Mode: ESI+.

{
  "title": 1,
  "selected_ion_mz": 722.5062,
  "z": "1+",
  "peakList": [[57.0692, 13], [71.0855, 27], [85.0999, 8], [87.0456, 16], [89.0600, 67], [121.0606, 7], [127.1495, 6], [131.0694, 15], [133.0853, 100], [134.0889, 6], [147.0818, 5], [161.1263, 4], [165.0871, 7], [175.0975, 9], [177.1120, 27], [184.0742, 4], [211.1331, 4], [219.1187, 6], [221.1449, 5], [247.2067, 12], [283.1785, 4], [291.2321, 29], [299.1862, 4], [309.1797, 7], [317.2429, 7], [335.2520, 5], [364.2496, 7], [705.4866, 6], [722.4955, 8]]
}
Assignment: Tentatively CCCCCCCCCc1ccc(OCCOCCOCCOCCOCCOCCOCCOCCOCCOCCOCCO)cc1 or a related isomer (C37H68O12, [M+NH4]+). Class: Phenol ethers. Retention 931 s.
Peaks:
57.0692 C4H9+
71.0855 C5H11+
89.0600 C4H9O2+
131.0694 C6H11O3+
133.0853 C6H13O3+
177.1120 C8H17O4+
211.1331 C12H19O3+
291.2321 C19H31O2+
722.4955 C37H72NO12+ (precursor)
Ranked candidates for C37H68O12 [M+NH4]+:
0.37 CCCCCCCCCc1ccc(OCCOCCOCCOCCOCCOCCOCCOCCOCCOCCOCCO)cc1
0.11 CCCCCCC(C)(C)c1ccc(OCCOCCOCCOCCOCCOCCOCCOCCOCCOCCOCCO)cc1
0.06 CCC(C)CCC(CC)c1ccc(OCCOCCOCCOCCOCCOCCOCCOCCOCCOCCOCCO)cc1
0.46 not listed

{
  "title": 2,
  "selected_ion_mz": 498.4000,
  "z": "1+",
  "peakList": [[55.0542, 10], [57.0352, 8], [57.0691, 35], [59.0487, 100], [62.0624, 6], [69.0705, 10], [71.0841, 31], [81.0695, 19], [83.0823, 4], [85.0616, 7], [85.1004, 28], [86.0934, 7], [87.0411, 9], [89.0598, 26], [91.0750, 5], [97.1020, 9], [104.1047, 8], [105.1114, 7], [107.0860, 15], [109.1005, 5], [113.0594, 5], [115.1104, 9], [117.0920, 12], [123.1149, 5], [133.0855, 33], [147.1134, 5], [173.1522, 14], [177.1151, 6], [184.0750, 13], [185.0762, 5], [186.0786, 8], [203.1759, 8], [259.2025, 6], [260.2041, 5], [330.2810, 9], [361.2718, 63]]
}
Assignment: C25H56NO8+; most likely C25H52O8 as [M+NH4]+. No structure assigned. Class: Organooxygen compounds. This scan alone may not settle the call. Retention 914 s.
Peaks:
55.0542 C4H7+
57.0691 C4H9+
59.0487 C3H7O+
69.0705 C5H9+
81.0695 C6H9+
85.1004 C6H13+
89.0598 C4H9O2+
91.0750 C4H11O2+
97.1020 C7H13+
107.0860 C8H11+
109.1005 C8H13+
113.0594 C6H9O2+
133.0855 C6H13O3+
Ranked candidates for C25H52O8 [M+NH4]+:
0.12 CCCCOCC(C)OCC(C)OCC(C)OCC(C)OCC(C)OCC(C)OCC(C)O
0.88 not listed

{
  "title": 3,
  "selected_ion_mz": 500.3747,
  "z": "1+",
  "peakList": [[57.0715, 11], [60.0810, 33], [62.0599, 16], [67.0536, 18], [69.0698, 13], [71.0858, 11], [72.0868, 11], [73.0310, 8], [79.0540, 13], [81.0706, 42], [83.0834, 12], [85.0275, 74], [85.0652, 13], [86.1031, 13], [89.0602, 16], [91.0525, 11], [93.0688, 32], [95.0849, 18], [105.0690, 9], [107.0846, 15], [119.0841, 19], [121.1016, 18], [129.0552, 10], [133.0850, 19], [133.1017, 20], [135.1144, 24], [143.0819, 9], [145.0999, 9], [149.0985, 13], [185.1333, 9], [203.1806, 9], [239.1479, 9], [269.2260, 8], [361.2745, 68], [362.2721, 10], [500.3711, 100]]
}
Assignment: A weak lead: CAR 24:6, C31H50NO4, [M]+. Retention 919 s.
Peaks:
60.0810 C3H10N+
62.0599 C2H8NO+
67.0536 C5H7+
69.0698 C5H9+
71.0858 C5H11+
79.0540 C6H7+
81.0706 C6H9+
85.0275 C4H5O2+
85.0652 C5H9O+
93.0688 C7H9+
95.0849 C7H11+
105.0690 C8H9+
107.0846 C8H11+
121.1016 C9H13+
129.0552 C6H9O3+
133.1017 C10H13+
269.2260 C20H29+
361.2745 C23H37O3+ (C8H13NO lost)
500.3711 C31H50NO4+ (precursor)

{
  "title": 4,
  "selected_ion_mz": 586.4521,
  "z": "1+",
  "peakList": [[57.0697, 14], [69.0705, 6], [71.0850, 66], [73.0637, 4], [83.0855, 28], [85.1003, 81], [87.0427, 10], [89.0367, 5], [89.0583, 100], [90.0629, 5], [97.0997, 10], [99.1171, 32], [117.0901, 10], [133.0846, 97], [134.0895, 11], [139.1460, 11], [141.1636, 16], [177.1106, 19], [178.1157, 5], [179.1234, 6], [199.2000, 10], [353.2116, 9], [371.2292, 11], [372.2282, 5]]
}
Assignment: Ion formula probably C29H64NO10+. The call may need more than this one scan. Retention 915 s.

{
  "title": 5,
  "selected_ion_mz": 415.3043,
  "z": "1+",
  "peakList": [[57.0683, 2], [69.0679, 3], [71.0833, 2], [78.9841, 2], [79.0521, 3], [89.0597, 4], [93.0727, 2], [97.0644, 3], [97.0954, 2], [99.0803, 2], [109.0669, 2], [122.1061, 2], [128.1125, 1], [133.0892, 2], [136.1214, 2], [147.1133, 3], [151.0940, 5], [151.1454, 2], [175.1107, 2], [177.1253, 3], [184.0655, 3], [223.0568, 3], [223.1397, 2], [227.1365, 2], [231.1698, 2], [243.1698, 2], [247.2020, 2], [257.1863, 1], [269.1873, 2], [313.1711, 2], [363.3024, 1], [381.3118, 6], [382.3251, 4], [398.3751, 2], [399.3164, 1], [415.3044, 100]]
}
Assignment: By mass alone: 99.0803 C6H11O+, 97.0644 C6H9O+, 89.0597 C4H9O2+. Retention 922 s.

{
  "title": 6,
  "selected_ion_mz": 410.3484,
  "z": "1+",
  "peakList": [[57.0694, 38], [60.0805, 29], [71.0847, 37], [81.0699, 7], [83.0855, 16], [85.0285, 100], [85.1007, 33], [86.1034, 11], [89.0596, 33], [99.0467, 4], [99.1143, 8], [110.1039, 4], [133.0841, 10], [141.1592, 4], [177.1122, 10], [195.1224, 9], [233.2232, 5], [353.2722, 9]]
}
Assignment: By mass alone: 89.0596 C4H9O2+, 85.1007 C6H13+, 85.0285 C4H5O2+, 83.0855 C6H11+, 81.0699 C6H9+, 60.0805 C3H10N+, 57.0694 C4H9+. Retention 917 s.

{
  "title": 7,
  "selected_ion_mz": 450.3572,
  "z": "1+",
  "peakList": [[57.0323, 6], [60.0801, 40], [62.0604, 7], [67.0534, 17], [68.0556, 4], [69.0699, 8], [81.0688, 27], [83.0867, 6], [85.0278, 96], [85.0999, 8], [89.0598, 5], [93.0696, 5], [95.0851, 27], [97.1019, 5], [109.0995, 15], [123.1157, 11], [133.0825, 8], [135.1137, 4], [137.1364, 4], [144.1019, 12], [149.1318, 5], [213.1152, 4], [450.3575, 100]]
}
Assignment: By mass alone: 149.1318 C11H17+, 144.1019 C7H14NO2+, 95.0851 C7H11+, 93.0696 C7H9+, 85.0278 C4H5O2+, 69.0699 C5H9+, 62.0604 C2H8NO+, 60.0801 C3H10N+. Retention 913 s.

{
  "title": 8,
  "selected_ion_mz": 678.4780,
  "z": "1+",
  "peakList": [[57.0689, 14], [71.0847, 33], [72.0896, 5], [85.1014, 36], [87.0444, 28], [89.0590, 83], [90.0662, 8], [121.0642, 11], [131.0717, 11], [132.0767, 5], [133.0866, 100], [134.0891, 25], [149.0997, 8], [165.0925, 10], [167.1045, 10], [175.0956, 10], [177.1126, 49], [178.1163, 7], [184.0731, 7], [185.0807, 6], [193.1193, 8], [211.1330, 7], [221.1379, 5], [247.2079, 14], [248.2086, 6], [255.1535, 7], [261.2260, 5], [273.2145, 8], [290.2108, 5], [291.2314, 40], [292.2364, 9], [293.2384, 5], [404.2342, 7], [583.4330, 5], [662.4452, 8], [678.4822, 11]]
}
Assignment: Tentatively CC(C)CCCCCCc1ccc(OCCOCCOCCOCCOCCOCCOCCOCCOCCOCCO)cc1 or a related isomer (C35H64O11, [M+NH4]+). Class: Phenol ethers. Retention 931 s.
Peaks:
57.0689 C4H9+
71.0847 C5H11+
85.1014 C6H13+
87.0444 C4H7O2+
89.0590 C4H9O2+
121.0642 C8H9O+
133.0866 C6H13O3+
175.0956 C8H15O4+
177.1126 C8H17O4+
185.0807 C9H13O4+
211.1330 C12H19O3+
221.1379 C10H21O5+
290.2108 C18H28NO2+
291.2314 C19H31O2+
662.4452 C34H64NO11+ (CH4 lost)
678.4822 C35H68NO11+ (precursor)
Ranked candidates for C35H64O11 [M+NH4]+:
0.29 CCCCCCCCCc1ccc(OCCOCCOCCOCCOCCOCCOCCOCCOCCOCCO)cc1
0.14 CCCCCCC(C)(C)c1ccc(OCCOCCOCCOCCOCCOCCOCCOCCOCCOCCO)cc1
0.06 CC(C)C(C)CC(C)(C)c1ccc(OCCOCCOCCOCCOCCOCCOCCOCCOCCOCCO)cc1
0.03 CC(C)CCCCCCc1ccc(OCCOCCOCCOCCOCCOCCOCCOCCOCCOCCO)cc1
0.48 not listed

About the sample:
Source: Homo sapiens
Acquired on: 6545 Q-TOF LC/MS
Material: lung cancer cell lysate
Strain: A549
Title: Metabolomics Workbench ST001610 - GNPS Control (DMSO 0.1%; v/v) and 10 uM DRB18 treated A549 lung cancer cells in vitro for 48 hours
